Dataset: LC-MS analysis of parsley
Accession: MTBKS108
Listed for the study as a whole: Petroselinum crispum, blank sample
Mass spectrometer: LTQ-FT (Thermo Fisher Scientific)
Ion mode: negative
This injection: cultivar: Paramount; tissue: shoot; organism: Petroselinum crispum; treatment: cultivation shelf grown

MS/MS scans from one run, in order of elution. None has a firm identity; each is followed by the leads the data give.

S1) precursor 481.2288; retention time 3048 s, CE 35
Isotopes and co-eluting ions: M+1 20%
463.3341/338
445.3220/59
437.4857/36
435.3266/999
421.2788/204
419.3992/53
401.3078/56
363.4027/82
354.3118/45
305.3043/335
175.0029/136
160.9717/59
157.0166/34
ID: Tentative composition C21H37O12-. This scan alone may not settle the call. Much of the strong signal is not assigned to this ion.

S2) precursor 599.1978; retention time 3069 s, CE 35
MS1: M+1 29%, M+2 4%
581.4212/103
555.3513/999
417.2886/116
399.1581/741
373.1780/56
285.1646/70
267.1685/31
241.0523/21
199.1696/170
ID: Tentative composition C27H35O15-. This scan alone may not settle the call. Much of the strong signal is not assigned to this ion.

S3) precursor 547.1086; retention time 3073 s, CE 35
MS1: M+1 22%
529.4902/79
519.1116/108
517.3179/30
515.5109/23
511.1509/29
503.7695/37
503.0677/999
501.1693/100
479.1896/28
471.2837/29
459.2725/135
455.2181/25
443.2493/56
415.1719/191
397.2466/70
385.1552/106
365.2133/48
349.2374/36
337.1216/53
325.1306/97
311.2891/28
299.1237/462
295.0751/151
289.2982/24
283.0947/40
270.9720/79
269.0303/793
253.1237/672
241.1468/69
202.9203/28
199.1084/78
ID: Ion formula C25H23O14-; adduct and structure open. This scan alone may not settle the call. Much of the strong signal is not assigned to this ion.

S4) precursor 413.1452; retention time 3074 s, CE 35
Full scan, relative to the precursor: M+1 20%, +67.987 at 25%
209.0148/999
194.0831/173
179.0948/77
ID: Ion formula C19H25O10-; adduct and structure open. This scan alone may not settle the call. Much of the strong signal is not assigned to this ion.

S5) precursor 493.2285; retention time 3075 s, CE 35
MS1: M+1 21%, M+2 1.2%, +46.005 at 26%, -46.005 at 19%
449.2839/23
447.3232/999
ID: Tentative composition C22H37O12-. This scan alone may not settle the call. Much of the strong signal is not assigned to this ion.

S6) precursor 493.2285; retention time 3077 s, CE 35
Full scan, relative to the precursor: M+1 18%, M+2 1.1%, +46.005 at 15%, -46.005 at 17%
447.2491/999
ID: Tentative composition C22H37O12-. This scan alone may not settle the call. Much of the strong signal is not assigned to this ion.

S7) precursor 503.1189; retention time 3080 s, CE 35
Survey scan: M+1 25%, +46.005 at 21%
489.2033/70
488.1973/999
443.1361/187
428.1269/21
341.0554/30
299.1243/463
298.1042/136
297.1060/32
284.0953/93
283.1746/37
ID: Ion formula C24H23O12-; adduct and structure open. This scan alone may not settle the call. Much of the strong signal is not assigned to this ion.

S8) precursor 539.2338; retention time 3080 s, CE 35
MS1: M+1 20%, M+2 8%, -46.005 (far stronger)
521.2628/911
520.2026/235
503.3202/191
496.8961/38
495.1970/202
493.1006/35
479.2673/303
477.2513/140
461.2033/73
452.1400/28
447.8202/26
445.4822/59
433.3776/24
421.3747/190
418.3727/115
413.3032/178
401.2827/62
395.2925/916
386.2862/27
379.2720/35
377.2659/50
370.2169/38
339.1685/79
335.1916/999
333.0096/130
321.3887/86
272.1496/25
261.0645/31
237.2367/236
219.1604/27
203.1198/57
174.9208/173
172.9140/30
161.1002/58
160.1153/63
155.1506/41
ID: Tentative composition C23H39O14-. This ion alone may not settle the call. Much of the strong signal is not assigned to this ion.

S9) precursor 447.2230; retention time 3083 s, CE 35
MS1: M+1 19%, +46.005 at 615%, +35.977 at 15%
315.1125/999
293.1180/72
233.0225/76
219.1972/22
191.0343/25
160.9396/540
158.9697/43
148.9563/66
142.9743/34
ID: Tentative composition C21H35O10-. This ion alone may not settle the call. Much of the strong signal is not assigned to this ion.

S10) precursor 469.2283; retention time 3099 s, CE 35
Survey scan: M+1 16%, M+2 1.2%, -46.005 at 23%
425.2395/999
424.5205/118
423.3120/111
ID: Tentative composition C20H37O12-. This ion alone may not settle the call. Estimated probability 0.69.
Fragment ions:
- 425.2395 C19H37O10-

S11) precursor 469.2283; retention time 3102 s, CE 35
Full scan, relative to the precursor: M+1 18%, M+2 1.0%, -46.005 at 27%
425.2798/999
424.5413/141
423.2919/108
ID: Tentative composition C20H37O12-. This ion alone may not settle the call. Much of the strong signal is not assigned to this ion.

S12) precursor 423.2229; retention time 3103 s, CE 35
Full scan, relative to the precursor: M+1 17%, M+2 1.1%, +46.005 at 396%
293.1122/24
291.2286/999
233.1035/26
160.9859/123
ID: Tentative composition C19H35O10-. This scan alone may not settle the call. Much of the strong signal is not assigned to this ion.

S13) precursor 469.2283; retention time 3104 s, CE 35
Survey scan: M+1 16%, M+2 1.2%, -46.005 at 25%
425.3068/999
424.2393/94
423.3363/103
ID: Tentative composition C20H37O12-. This ion alone may not settle the call. Much of the strong signal is not assigned to this ion.

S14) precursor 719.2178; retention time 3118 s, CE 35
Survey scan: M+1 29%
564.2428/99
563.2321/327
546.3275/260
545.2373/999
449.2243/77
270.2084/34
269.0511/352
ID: Tentative composition C34H39O17-. This scan alone may not settle the call.

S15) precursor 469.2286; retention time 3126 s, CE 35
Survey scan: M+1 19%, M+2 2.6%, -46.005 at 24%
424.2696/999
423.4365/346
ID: Tentative composition C20H37O12-. This scan alone may not settle the call. Much of the strong signal is not assigned to this ion.

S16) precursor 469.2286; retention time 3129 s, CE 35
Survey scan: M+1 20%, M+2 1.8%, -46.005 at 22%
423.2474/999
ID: Tentative composition C20H37O12-. This scan alone may not settle the call. Much of the strong signal is not assigned to this ion.
